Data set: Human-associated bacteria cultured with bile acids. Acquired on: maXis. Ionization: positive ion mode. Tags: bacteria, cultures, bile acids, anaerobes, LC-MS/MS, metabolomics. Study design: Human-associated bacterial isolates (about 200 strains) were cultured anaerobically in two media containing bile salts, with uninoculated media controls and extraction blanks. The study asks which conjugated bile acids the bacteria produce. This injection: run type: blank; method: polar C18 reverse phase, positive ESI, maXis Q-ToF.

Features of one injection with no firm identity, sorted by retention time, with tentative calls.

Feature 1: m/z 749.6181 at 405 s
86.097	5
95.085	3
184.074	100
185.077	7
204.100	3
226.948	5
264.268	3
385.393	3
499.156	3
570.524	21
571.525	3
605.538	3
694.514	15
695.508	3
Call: Ion formula probably C41H86N2O7P+. (p = 0.64).
Fragment ions: 570.524 C38H68NO2+ | 184.074 C5H15NO4P+ | 86.097 C5H12N+

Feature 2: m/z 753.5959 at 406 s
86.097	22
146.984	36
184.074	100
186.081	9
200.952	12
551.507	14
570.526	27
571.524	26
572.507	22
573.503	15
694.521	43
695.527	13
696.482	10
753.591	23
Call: Mass differences fit C3H9N to 694.521. Low-mass fragments fit 86.097 C5H12N+.

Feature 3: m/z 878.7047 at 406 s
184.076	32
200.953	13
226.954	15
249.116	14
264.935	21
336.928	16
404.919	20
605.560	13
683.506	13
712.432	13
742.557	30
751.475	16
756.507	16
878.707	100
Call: Ion formula probably C49H98N3NaO6P+. This ion alone may not settle the call. Much of the strong signal is not assigned to this ion.
